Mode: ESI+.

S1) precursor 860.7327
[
- 549.4863,69 C35H65O4+
- 575.5106,3
- 577.5262,2
- 843.7104,11 C53H95O7+
- 860.7339,100 C53H98NO7+ precursor
]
Ion formula probably C53H98NO7+. RT 9.6 min.

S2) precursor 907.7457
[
- 59.0638,6
- 184.0701,1
- 430.0832,1
- 605.5272,2
- 612.4619,1 C38H62NO5+
- 640.4937,1 C40H66NO5+
- 743.4570,1
- 822.6646,11 C52H88NO6+
- 847.5023,1
- 847.5712,1
- 847.6071,2
- 872.7141,1 C57H94NO5+
- 890.6826,3
- 904.8240,1
- 907.7488,100 C57H99N2O6+ precursor
]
Ion formula probably C57H99N2O6+. Another ion of the same compound would help confirm this. RT 9.6 min.

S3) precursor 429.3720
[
- 85.1006,1
- 88.0780,1
- 88.1113,4
- 89.1141,1
- 100.1090,1
- 100.1166,2
- 102.1290,3
- 137.0951,2 C9H13O+
- 149.0940,2
- 157.0987,1
- 159.1103,1
- 163.1120,5 C11H15O+
- 165.0911,24 C10H13O2+
- 175.1140,2
- 176.0806,2
- 177.0924,2 C11H13O2+
- 187.1105,2 C13H15O+
- 191.1083,2
- 201.1288,2 C14H17O+
- 205.1223,6 C13H17O2+
- 219.1367,1 C14H19O2+
- 289.2164,1 C19H29O2+
- 341.0207,1
- 383.3166,1
- 383.3488,1
- 401.3456,3
- 411.3558,1
- 429.3723,100 C29H49O2+ precursor
]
Composition C29H49O2+; not identified further. A better scan would help confirm this. RT 9.7 min.

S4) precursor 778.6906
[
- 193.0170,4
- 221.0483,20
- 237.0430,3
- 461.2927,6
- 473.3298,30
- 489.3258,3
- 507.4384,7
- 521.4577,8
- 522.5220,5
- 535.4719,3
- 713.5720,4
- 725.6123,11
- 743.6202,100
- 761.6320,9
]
Composition C48H92NO6+; not identified further. RT 9.7 min.

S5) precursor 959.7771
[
- 59.0616,3 C2H7N2+
- 597.4890,2 C39H65O4+
- 797.6597,3
- 874.6968,32 C56H92NO6+
- 899.6660,5
- 899.7004,13 C58H93NO6+•
- 899.7322,7 C59H97NO5+•
- 901.7144,12 C58H95NO6+•
- 901.7861,1
- 915.7137,2 C58H95N2O6+
- 959.7734,100 C61H103N2O6+ precursor
]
Ion formula probably C61H103N2O6+. Another ion of the same compound would help confirm this. RT 9.8 min.

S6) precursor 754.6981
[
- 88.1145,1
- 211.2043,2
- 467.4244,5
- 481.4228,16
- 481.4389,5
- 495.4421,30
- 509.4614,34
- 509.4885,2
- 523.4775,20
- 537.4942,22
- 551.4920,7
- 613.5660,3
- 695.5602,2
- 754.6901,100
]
Composition C46H92NO6+; not identified further. A better scan would help confirm this. RT 9.8 min.

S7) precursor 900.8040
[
- 83.0863,7 C6H11+
- 100.1126,100
- 620.4711,9
- 897.8355,7
]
Ion formula probably C57H106NO6+. RT 9.9 min.

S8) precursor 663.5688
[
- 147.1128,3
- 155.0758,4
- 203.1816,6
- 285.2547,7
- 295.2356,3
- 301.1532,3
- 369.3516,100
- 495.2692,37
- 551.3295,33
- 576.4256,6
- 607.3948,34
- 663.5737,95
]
Ion formula probably C45H75O3+. Another ion of the same compound would help confirm this. RT 9.9 min.

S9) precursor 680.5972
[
- 243.2108,3
- 295.2232,8
- 369.3518,100 C27H45+
- 439.2094,3
- 495.2651,6
- 551.3305,10
- 607.3905,15
- 663.4502,33
- 663.5696,25 C45H75O3+
- 680.5998,11 C45H78NO3+ precursor
]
Tentatively CCCc1oc(CCCCCCCCC(=O)OC2CCC3(C)C(=CCC4C3CCC3(C)C(C(C)CCCC(C)C)CCC43)C2)c(C)c1C or a related isomer (C45H74O3, [M+NH4]+). RT 10.0 min.

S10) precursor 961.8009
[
- 59.0617,5
- 597.4846,3
- 876.7158,70
- 901.7280,43 C59H97O6+
- 903.7347,34 C58H97NO6+•
- 926.8182,6
- 944.7901,4
- 944.8215,3
- 961.7972,100 C61H105N2O6+ precursor
]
Ion formula probably C61H105N2O6+. Another ion of the same compound would help confirm this. RT 10.0 min.

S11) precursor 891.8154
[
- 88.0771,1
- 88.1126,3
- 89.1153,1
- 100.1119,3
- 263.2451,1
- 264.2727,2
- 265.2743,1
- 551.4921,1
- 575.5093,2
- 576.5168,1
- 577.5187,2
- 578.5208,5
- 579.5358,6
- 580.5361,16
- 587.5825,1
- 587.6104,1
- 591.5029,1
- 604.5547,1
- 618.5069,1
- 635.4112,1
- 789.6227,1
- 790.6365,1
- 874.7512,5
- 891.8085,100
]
Ion formula probably C56H108NO6+. The selected precursor is its M+1 isotope peak. RT 10.1 min.

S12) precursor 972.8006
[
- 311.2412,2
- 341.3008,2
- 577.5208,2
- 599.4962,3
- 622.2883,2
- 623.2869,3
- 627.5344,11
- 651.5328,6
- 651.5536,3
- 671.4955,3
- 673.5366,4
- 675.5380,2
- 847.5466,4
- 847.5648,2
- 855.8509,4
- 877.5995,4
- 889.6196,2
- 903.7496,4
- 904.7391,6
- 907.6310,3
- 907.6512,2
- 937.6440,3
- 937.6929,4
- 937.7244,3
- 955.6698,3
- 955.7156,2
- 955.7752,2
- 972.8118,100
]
Composition C63H106NO6+; not identified further. RT 10.3 min.

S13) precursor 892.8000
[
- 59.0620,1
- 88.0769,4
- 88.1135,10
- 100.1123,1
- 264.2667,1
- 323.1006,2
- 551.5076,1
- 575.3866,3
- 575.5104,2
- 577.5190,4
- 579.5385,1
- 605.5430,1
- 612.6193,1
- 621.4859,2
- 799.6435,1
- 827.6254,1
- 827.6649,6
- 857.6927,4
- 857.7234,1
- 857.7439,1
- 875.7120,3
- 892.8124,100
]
Small ions: 100.1123 C6H14N+, 88.0769 C4H10NO+. RT 10.3 min.

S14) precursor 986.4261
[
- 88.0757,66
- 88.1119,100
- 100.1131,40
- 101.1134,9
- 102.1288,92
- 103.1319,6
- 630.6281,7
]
Small ions: 102.1288 C6H16N+, 100.1131 C6H14N+, 88.1119 C5H14N+, 88.0757 C4H10NO+. RT 10.4 min.

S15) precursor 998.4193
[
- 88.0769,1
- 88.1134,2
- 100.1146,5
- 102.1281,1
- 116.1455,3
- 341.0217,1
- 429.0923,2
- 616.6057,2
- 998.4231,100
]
Small ions: 102.1281 C6H16N+, 88.0769 C4H10NO+. RT 10.4 min.

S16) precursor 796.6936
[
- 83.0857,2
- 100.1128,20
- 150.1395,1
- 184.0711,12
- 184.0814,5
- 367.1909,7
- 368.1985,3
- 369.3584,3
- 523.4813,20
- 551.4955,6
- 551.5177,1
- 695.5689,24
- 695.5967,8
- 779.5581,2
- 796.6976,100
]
Small ions: 100.1128 C6H14N+, 83.0857 C6H11+. RT 10.5 min.

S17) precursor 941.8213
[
- 59.0639,2
- 339.3066,1
- 355.3204,1 C22H43O3+
- 594.5378,1
- 600.4999,5 C38H66NO4+
- 602.5306,2
- 609.5449,1 C38H73O5+
- 618.5385,2
- 619.5218,6 C38H69NO5+•
- 619.5587,1 C35H75N2O6+
- 620.5709,1
- 625.5174,3
- 626.5263,4
- 642.5447,4 C41H72NO4+
- 644.5625,6 C41H74NO4+
- 653.5325,1
- 654.5504,1 C42H72NO4+
- 856.6832,1
- 856.7476,26
- 881.5482,1
- 881.7468,4 C56H99NO6+•
- 883.7499,3 C55H99N2O6+
- 883.7728,1 C57H103O6+
- 897.7579,1
- 906.7966,3 C59H104NO5+
- 924.8168,6
- 941.8257,100 C59H109N2O6+ precursor
]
Ion formula probably C59H109N2O6+. Another ion of the same compound would help confirm this. RT 10.5 min.

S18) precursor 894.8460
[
- 88.0762,34
- 88.1132,100
- 552.4959,23 C34H66NO4+
- 552.5220,11
- 577.5336,31
- 578.5005,15
- 578.5245,10
- 578.5457,6
- 597.5043,10
- 614.6339,8
- 623.5045,15
- 829.6628,29
- 829.7001,6
- 859.6958,22
- 877.7223,34
]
Ion formula probably C56H112NO6+. RT 10.5 min.

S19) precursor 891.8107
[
- 575.4994,1
- 576.5179,1
- 577.5153,4
- 579.5352,1 C37H71O4+
- 591.5337,11
- 592.5361,20
- 594.5513,1
- 603.5322,10
- 604.5377,13
- 609.5419,3 C38H73O5+
- 618.5488,1 C39H72NO4+
- 635.6504,1
- 873.8828,1
- 874.7892,1 C55H104NO6+
- 876.7943,1
- 891.8077,100 C55H107N2O6+ precursor
]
Ion formula probably C55H107N2O6+. A better scan would help confirm this. RT 10.6 min.

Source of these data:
Species: Homo sapiens
Method: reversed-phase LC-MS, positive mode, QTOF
Treatment: rest
Material: plasma
Clinical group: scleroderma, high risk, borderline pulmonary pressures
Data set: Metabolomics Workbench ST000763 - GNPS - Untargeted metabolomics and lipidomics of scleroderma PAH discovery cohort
